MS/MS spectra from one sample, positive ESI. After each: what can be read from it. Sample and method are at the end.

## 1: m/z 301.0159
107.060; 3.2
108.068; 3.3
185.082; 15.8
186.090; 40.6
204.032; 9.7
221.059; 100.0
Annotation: Neutral losses: SO3 to 221.059. Ranked ion formulas (unconfirmed): C10H10ClN4O3S+ (95% of fragment height). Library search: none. Eluted at 0.6 min.

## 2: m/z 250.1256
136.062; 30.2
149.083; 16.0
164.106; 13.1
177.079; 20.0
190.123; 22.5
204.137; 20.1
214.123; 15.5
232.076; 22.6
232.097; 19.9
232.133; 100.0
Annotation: No confident formula. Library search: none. Eluted at 0.5 min.

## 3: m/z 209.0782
107.085; 16.2 (C8H11+)
109.065; 22.0 (C7H9O+)
111.080; 16.0 (C7H11O+)
121.065; 16.5 (C8H9O+)
149.060; 22.6 (C9H9O2+)
149.096; 22.9
151.075; 21.2 (C9H11O2+)
163.112; 15.3
177.055; 27.9
209.079; 100.0 (C9H14NaO4+ precursor)
Annotation: Ion C9H14NaO4+, likely [M+Na]+ of C9H14O4; structure open. This ion alone may not settle the call. (p = 0.89). Eluted at 0.8 min.

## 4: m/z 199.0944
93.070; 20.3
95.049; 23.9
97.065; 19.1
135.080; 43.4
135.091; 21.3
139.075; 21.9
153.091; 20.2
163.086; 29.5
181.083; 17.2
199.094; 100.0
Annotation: Ion formula probably C6H11N6O2+. A better scan would help confirm this. Eluted at 0.5 min.

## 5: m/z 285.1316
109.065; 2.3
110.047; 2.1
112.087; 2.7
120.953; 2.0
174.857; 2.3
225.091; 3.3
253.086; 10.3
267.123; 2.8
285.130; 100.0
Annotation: By mass alone: 112.087 C5H10N3+, 109.065 C7H9O+. No confident formula. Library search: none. Eluted at 0.6 min.

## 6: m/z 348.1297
176.082; 17.9 (C9H10N3O+)
188.082; 18.3 (C10H10N3O+)
203.093; 22.7 (C10H11N4O+)
214.060; 21.9 (C11H8N3O2+)
231.088; 5.2 (C11H11N4O2+)
259.083; 13.7 (C12H11N4O3+)
277.093; 8.4 (C12H13N4O4+)
284.124; 10.4
303.109; 91.8 (C14H15N4O4+)
348.130; 100.0 (C15H18N5O5+ precursor)
Annotation: Ion formula probably C15H18N5O5+. (p = 0.64). Eluted at 0.5 min.

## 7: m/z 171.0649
83.086; 18.7 (C6H11+)
97.101; 26.8
101.034; 100.0
107.085; 19.4
111.044; 75.0 (C6H7O2+)
125.060; 29.3 (C7H9O2+)
125.096; 27.9
139.039; 60.1 (C7H7O3+)
143.033; 23.0 (C6H7O4+)
171.064; 32.6 (C8H11O4+ precursor)
Annotation: Ion C8H11O4+, likely [M+H]+ of C8H10O4; structure open. (p = 0.71). Eluted at 1.0 min.

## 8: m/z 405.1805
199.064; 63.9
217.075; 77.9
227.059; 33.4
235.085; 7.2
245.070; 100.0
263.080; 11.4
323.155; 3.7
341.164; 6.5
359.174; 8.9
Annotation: Ranked ion formulas (unconfirmed): C16H29N4O6S+ (91% of fragment height). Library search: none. Eluted at 0.9 min.

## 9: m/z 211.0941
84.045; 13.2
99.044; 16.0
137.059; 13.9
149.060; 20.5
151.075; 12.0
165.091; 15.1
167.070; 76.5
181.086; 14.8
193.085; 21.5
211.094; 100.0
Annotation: Ion formula C9H16NaO4+; adduct and structure open. A better scan would help confirm this. Eluted at 0.6 min.

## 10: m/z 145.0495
81.034; 8.3 (C5H5O+)
84.960; 8.1
85.029; 12.5 (C4H5O2+)
99.044; 100.0 (C5H7O2+)
105.070; 6.8
117.070; 8.7
121.966; 67.6
122.019; 44.0
127.039; 30.1 (C6H7O3+)
145.049; 36.2 (C6H9O4+ precursor)
Annotation: Ion formula C6H9O4+; adduct and structure open. A better scan would help confirm this. (p = 0.98). Eluted at 1.1 min.

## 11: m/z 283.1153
99.044; 4.6 (C5H7O2+)
121.028; 7.5 (C7H5O2+)
147.080; 2.7 (C10H11O+)
153.054; 3.9 (C8H9O3+)
169.048; 2.5 (C6H10NaO4+)
225.110; 10.3 (C10H18NaO4+)
247.133; 2.8
265.105; 3.7 (C12H18NaO5+)
265.143; 4.4
283.115; 100.0 (C12H20NaO6+ precursor)
Annotation: Ion formula probably C12H20NaO6+. (p = 0.75). Eluted at 1.0 min.

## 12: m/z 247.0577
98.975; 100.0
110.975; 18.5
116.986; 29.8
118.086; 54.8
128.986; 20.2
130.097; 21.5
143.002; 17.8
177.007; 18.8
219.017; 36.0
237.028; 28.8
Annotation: Ion formula probably C11H12NaO5+. This ion alone may not settle the call. Much of the strong signal is not assigned to this ion. Eluted at 0.3 min.

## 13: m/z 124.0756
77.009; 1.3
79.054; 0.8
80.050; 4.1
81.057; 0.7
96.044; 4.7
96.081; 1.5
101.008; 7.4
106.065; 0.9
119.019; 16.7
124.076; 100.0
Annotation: Ion C7H10NO+, likely [M+H]+ of C7H9NO; structure open. Eluted at 0.3 min.

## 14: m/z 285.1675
103.007; 0.7
125.060; 0.8 (C7H9O2+)
151.897; 0.7
209.236; 0.7
225.092; 1.4
253.086; 2.8
267.120; 1.8
267.157; 7.5 (C13H24NaO4+)
268.700; 0.7
285.167; 100.0 (C13H26NaO5+ precursor)
Annotation: Ion formula probably C13H26NaO5+. (p = 0.68). Eluted at 1.0 min.

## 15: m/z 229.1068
99.044; 13.5 (C5H7O2+)
123.080; 13.7
141.091; 14.3 (C8H13O2+)
165.090; 13.7 (C10H13O2+)
167.070; 100.0 (C9H11O3+)
169.086; 63.5 (C9H13O3+)
183.101; 23.9 (C10H15O3+)
193.086; 11.5 (C11H13O3+)
211.095; 13.6
229.105; 45.0 (C11H17O5+ precursor)
Annotation: Ion C11H17O5+, likely [M+H]+ of C11H16O5; structure open. A better scan would help confirm this. (p = 0.90). Eluted at 0.7 min.
Chance of each structure for C11H16O5 [M+H]+: 40% 3-(4-hydroxy-3,5-dimethoxyphenyl)propane-1,2-diol, COc1cc(CC(O)CO)cc(OC)c1O; 3% chlamydospordiol, COc1cc(=O)oc(C(C)C(C)O)c1CO; 57% not listed

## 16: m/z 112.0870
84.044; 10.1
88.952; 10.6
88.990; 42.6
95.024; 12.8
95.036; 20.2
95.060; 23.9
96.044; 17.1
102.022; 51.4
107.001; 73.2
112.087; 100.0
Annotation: Ion formula C5H10N3+; adduct and structure open. Eluted at 0.4 min.

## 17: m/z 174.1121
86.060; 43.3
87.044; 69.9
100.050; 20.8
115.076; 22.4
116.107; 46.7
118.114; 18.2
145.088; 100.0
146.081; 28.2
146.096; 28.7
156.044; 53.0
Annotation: Ion formula C8H16NO3+; adduct and structure open. Eluted at 1.0 min.

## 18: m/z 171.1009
83.086; 27.8 (C6H11+)
85.028; 21.6 (C4H5O2+)
97.101; 47.8 (C7H13+)
101.034; 100.0
107.085; 26.3 (C8H11+)
111.044; 94.3 (C6H7O2+)
125.060; 35.5 (C7H9O2+)
125.096; 49.0
139.039; 46.2
153.054; 19.9
Annotation: Ion C9H15O3+, likely [M+H]+ of C9H14O3; structure open. (p = 0.86). Eluted at 1.0 min.
Chance of each structure for C9H14O3 [M+H]+: 16% 4-hydroxybut-2-enyl 2-methylbut-2-enoate, CC=C(C)C(=O)OCC=CCO; 6% 4-hydroxybut-2-enyl 3-methylbut-2-enoate, CC(C)=CC(=O)OCC=CCO; 78% not listed

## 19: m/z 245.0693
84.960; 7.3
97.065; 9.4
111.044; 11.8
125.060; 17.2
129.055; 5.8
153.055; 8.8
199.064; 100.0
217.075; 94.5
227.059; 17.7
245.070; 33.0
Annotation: Reads as metal adduct ion. (p = 0.85). Eluted at 0.9 min.

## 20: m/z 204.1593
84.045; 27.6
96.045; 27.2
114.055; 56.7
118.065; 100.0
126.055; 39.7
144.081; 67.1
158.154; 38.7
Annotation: Ion formula probably C10H22NO3+. Eluted at 1.0 min.

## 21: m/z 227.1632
95.049; 55.8 (C6H7O+)
107.085; 53.2 (C8H11+)
123.080; 48.1
125.096; 86.5
151.112; 78.9 (C10H15O+)
163.075; 48.6
167.070; 87.2
181.050; 100.0
181.085; 59.7
209.081; 55.9
Annotation: Ion C13H23O3+, likely [M+H]+ of C13H22O3; structure open. (p = 0.93). Eluted at 1.0 min.

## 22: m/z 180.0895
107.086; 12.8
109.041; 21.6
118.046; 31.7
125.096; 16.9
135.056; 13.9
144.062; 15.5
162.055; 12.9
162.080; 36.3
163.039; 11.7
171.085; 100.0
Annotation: Neutral losses: H2O to 162.080. By mass alone: 107.086 C8H11+. No confident formula. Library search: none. Eluted at 0.8 min.

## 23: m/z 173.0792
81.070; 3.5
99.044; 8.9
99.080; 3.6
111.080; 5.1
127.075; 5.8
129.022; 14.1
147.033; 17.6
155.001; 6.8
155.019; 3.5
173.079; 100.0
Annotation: By mass alone: 127.075 C7H11O2+, 111.080 C7H11O+, 99.080 C6H11O+, 99.044 C5H7O2+, 81.070 C6H9+. No confident formula. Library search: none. Eluted at 0.4 min.

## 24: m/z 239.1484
89.060; 100.0 (C4H9O2+ (*CCOCCO))
111.080; 3.8
133.086; 33.6 (C6H13O3+ (*CCOCCOCCO))
221.117; 3.7
239.146; 6.3 (C10H23O6+ precursor)
Annotation: [M+H]+ of C10H22O6, probably pentaethylene glycol, OCCOCCOCCOCCOCCO. Class: Organooxygen compounds. (p = 0.86). Eluted at 0.8 min.
Chance of each structure for C10H22O6 [M+H]+: 86% pentaethylene glycol, OCCOCCOCCOCCOCCO; 14% not listed

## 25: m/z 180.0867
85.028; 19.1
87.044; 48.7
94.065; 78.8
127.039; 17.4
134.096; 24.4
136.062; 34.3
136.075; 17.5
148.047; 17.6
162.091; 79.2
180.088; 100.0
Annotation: Ion formula C6H14NO5+; adduct and structure open. A better scan would help confirm this. Eluted at 0.4 min.

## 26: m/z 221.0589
108.068; 4.2
135.080; 1.9
161.060; 2.9
161.096; 2.2
163.076; 1.8
175.075; 2.8
175.111; 1.9
185.082; 18.9 (C10H9N4+)
186.090; 51.4 (C10H10N4+•)
221.059; 100.0 (C10H10ClN4+ precursor)
Annotation: Ion C10H10ClN4+, likely [M+H]+ of C10H9ClN4; structure open. A better scan would help confirm this. (p = 0.84). Eluted at 0.9 min.

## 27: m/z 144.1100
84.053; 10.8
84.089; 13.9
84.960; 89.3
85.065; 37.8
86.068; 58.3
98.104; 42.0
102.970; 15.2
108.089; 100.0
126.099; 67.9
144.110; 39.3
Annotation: Ion formula C8H15O2+; adduct and structure open. What was isolated is the M+1 isotope of that ion. Eluted at 1.0 min.

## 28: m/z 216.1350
100.050; 4.3 (C3H6N3O+)
152.082; 36.4 (C7H10N3O+)
170.092; 19.0 (C7H12N3O2+)
198.123; 100.0 (C9H16N3O2+)
216.135; 23.9 (C9H18N3O3+ precursor)
Annotation: Ion C9H18N3O3+, likely [M+H]+ of C9H17N3O3; structure open. A better scan would help confirm this. (p = 0.70). Eluted at 0.5 min.

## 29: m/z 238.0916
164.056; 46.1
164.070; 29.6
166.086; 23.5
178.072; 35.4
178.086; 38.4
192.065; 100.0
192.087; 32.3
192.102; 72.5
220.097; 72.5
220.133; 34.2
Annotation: Neutral losses: CH2O2 to 192.087. No confident formula. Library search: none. Eluted at 0.7 min.

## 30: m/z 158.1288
84.081; 40.9 (C5H10N+)
97.065; 6.7 (C6H9O+)
98.068; 11.7
106.992; 8.2
112.087; 100.0 (C5H10N3+)
125.003; 9.9
130.086; 6.0
140.070; 6.4
140.079; 12.1
158.129; 9.4 (C7H16N3O+ precursor)
Annotation: Ion formula probably C7H16N3O+. (p = 0.81). Eluted at 0.5 min.

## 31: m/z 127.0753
79.054; 14.9 (C6H7+)
81.034; 43.4 (C5H5O+)
81.070; 58.2 (C6H9+)
83.049; 60.7 (C5H7O+)
85.028; 23.8 (C4H5O2+)
85.065; 39.4 (C5H9O+)
109.028; 100.0
109.065; 23.0 (C7H9O+)
110.024; 36.7
127.075; 44.4 (C7H11O2+ precursor)
Annotation: Ion C7H11O2+, likely [M+H]+ of C7H10O2; structure open. (p = 0.80). Eluted at 0.5 min.
Chance of each structure for C7H10O2 [M+H]+: 44% 2-(Ethoxymethyl)furan, CCOCc1ccco1; 11% 5-methylhex-4-ene-2,3-dione, CC(=O)C(=O)C=C(C)C; 3% 5-methyl-3-oxohex-4-enal, CC(C)=CC(=O)CC=O; 42% not listed

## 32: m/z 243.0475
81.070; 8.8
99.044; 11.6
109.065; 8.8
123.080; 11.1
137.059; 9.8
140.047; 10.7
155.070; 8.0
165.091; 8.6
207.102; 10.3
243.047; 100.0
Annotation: By mass alone: 99.044 C5H7O2+. No confident formula. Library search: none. Eluted at 0.7 min.

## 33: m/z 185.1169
79.054; 36.5 (C6H7+)
85.028; 70.4 (C4H5O2+)
93.070; 37.2 (C7H9+)
97.065; 39.9 (C6H9O+)
107.049; 41.7 (C7H7O+)
121.065; 100.0 (C8H9O+)
125.060; 54.7 (C7H9O2+)
139.075; 37.8 (C8H11O2+)
149.060; 44.7
167.070; 34.4
Annotation: Ion C10H17O3+, likely [M+H]+ of C10H16O3; structure open. (p = 0.80). Eluted at 0.6 min.

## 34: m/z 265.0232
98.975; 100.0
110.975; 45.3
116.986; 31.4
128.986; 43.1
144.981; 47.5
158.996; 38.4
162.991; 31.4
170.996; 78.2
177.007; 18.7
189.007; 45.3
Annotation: Reads as calcium adduct ion (CaC7H13O8+). (p = 0.97). Eluted at 0.3 min.

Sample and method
Study organism: Homo sapiens
Instrument: Q Exactive
Preparation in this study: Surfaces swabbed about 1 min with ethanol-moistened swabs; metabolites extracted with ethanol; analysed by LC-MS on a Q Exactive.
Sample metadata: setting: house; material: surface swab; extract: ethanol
Data set: Homechem LCMS data
